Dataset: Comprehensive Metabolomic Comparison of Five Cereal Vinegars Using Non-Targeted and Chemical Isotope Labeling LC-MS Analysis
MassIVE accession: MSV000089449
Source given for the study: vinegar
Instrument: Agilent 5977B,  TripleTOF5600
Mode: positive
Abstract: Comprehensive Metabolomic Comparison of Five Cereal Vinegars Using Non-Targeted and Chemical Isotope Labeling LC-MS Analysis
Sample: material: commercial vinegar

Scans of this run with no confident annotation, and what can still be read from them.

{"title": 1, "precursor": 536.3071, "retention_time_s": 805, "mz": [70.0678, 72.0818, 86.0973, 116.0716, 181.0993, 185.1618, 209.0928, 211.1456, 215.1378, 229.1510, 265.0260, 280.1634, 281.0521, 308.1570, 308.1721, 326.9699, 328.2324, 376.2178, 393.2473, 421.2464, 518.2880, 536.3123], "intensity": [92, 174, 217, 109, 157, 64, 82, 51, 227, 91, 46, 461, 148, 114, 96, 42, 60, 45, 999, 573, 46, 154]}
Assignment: C26H42N5O7+; most likely C26H41N5O7 as [M+H]+. No structure assigned. Class: Polypeptides.
Candidates for C26H41N5O7 [M+H]+, with the chance of each: CCC(C)C(NC(=O)C(NC(=O)C1CCCN1C(=O)C1CCC(=O)N1)C(C)C)C(=O)N1CCCC1C(=O)O (in silico) (11%); not listed (89%)

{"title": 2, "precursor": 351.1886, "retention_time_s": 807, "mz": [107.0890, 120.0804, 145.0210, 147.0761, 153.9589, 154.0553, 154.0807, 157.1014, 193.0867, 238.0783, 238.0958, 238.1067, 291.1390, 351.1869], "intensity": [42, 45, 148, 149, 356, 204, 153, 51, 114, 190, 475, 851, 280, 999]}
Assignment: By mass alone: 157.1014 C12H13+, 147.0761 C5H11N2O3+, 120.0804 C8H10N+.

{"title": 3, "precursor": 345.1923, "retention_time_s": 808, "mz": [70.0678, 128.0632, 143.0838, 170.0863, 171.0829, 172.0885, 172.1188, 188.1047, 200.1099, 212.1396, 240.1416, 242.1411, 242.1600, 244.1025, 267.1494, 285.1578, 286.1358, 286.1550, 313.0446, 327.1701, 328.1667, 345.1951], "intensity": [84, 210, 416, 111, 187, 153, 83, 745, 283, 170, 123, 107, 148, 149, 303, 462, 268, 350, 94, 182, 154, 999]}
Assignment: Losses from the precursor: NH3 to 328.1667. By mass alone: 172.1188 C6H14N5O+.

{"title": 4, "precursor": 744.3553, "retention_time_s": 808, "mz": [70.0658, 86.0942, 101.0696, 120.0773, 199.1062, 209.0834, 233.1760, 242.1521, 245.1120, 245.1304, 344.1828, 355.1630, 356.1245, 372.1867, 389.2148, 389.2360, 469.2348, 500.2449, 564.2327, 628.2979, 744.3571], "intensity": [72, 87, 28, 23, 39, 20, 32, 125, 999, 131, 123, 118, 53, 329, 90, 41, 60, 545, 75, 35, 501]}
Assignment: By mass alone: 70.0658 C4H8N+.

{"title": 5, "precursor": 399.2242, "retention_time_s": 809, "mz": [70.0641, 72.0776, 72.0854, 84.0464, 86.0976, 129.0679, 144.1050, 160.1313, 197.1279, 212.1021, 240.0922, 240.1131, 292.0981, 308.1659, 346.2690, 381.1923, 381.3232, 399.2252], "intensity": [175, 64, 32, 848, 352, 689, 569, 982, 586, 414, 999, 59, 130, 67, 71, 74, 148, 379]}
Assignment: By mass alone: 86.0976 C5H12N+, 70.0641 C4H8N+. Often a marker: 86.0976 (leucine or isoleucine immonium), 70.0641 (proline immonium); isomers are possible.

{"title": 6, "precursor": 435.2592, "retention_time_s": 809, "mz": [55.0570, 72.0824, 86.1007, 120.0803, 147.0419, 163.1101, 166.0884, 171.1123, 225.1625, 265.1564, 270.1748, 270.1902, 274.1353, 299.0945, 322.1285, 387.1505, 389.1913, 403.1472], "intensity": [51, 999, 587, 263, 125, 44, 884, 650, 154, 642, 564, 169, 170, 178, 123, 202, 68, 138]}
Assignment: Tentative composition C22H35N4O5+.

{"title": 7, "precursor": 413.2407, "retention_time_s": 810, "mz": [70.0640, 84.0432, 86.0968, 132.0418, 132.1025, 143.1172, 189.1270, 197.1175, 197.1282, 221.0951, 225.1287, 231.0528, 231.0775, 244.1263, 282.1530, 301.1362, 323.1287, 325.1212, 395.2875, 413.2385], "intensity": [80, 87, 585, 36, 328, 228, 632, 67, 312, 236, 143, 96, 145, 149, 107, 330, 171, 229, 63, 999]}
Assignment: By mass alone: 86.0968 C5H12N+, 70.0640 C4H8N+. Often a marker: 86.0968 (leucine or isoleucine immonium); isomers are possible.

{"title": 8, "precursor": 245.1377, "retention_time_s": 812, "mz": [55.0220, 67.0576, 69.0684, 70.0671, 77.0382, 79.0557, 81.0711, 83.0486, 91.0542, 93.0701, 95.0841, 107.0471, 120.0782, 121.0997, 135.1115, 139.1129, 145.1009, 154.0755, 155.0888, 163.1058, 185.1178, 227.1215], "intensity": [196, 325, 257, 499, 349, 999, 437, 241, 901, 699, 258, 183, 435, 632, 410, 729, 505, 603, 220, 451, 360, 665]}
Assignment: Tentative composition C12H21O5+. The call may need more than this one scan.

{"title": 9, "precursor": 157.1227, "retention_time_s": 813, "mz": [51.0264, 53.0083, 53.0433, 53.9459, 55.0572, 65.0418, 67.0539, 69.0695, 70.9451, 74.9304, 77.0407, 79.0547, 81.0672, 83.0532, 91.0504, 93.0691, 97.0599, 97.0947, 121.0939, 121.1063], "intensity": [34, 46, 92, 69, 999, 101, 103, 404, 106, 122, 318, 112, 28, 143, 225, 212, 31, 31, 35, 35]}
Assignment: The ion is C9H17O2+. This scan alone may not settle the call. Some main peaks are unassigned, so the spectrum may be mixed.

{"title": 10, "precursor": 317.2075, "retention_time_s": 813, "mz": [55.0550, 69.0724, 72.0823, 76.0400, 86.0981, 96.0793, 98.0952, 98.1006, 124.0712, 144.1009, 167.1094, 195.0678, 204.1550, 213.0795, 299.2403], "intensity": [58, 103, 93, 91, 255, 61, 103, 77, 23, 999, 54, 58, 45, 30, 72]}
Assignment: By mass alone: 76.0400 C2H6NO2+, 55.0550 C4H7+.

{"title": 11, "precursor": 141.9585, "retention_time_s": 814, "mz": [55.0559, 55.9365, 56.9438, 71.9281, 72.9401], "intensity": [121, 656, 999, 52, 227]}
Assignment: Likely inorganic or metal-containing ion. This scan alone may not settle the call.

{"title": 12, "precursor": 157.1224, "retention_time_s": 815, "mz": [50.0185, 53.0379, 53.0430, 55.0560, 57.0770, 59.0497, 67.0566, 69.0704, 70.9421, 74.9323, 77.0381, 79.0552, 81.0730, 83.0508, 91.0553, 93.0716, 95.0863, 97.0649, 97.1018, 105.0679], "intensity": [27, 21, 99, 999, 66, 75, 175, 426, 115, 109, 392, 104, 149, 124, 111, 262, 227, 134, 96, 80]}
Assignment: C9H17O2+; most likely C9H16O2 as [M+H]+. No structure assigned. Some main peaks are unassigned, so the spectrum may be mixed.

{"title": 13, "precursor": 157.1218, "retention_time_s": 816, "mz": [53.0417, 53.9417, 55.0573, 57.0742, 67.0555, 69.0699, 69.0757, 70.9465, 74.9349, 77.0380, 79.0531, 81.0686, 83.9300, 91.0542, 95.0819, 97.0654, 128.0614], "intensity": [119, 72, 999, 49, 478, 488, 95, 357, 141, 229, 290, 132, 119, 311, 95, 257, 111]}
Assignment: C9H17O2+; most likely C9H16O2 as [M+H]+. No structure assigned.

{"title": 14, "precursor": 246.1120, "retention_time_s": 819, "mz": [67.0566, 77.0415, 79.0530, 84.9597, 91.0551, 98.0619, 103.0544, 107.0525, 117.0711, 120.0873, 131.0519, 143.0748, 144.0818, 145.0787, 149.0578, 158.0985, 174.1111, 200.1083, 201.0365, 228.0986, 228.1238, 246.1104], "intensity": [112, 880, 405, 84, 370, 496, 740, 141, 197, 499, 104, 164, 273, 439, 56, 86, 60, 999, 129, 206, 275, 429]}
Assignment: The ion is C14H16NO3+.

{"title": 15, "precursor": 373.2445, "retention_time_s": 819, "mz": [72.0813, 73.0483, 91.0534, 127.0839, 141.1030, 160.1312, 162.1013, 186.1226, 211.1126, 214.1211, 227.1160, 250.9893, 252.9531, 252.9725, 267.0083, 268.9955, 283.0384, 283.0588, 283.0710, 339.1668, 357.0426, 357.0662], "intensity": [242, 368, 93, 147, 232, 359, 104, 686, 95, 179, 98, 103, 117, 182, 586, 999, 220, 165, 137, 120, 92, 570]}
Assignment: Tentative composition C17H33N4O5+. Another ion of the same compound would help confirm this. Some main peaks are unassigned, so the spectrum may be mixed.

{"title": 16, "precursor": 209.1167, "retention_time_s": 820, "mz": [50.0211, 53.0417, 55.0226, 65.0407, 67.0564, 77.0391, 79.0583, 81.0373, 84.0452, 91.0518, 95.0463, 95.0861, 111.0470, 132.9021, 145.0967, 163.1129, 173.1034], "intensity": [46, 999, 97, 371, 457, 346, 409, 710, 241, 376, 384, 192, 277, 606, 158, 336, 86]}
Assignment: Tentative composition C12H17O3+. Some main peaks are unassigned, so the spectrum may be mixed.

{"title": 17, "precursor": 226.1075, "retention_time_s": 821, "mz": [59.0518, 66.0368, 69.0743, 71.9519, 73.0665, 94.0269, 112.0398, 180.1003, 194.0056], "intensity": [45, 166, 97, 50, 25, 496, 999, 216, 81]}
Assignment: Tentative composition C11H16NO4+. This scan alone may not settle the call.

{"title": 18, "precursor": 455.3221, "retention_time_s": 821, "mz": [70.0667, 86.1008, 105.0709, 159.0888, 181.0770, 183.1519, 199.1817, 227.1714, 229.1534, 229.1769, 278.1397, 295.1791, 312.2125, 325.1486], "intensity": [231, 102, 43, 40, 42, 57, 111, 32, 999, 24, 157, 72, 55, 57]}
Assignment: C23H43N4O5+; most likely C23H42N4O5 as [M+H]+. No structure assigned. This scan alone may not settle the call.

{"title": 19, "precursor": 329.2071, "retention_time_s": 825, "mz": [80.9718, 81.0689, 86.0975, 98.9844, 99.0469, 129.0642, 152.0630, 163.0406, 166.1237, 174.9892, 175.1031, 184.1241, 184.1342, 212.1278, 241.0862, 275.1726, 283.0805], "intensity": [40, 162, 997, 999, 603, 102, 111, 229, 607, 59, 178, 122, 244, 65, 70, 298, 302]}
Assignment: By mass alone: 166.1237 C10H16NO+, 86.0975 C5H12N+. Often a marker: 86.0975 (leucine or isoleucine immonium); isomers are possible.

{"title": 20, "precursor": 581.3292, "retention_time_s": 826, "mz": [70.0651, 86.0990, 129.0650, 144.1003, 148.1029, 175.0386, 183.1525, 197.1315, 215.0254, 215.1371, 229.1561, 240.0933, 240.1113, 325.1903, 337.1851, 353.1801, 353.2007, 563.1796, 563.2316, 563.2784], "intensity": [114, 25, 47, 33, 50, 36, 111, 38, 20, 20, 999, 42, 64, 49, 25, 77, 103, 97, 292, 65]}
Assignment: C27H45N6O8+; most likely C27H44N6O8 as [M+H]+. No structure assigned. Class: Polypeptides. This scan alone may not settle the call.

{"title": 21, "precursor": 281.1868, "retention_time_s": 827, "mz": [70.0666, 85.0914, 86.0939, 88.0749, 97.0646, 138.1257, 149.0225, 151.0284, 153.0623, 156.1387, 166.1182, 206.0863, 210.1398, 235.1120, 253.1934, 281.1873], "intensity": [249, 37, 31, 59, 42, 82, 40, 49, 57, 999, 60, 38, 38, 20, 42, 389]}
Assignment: Tentative formulas, best first: C15H25N2O3+ (41% of fragment height). By mass alone: 88.0749 C4H10NO+.

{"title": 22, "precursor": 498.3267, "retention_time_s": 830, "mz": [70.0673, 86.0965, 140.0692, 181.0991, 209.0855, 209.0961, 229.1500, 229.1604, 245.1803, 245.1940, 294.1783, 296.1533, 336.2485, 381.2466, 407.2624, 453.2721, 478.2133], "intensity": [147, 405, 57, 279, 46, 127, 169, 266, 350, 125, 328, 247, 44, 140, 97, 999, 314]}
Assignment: Losses from the precursor: C2H7N to 453.2721. By mass alone: 86.0965 C5H12N+. Often a marker: 86.0965 (leucine or isoleucine immonium); isomers are possible.
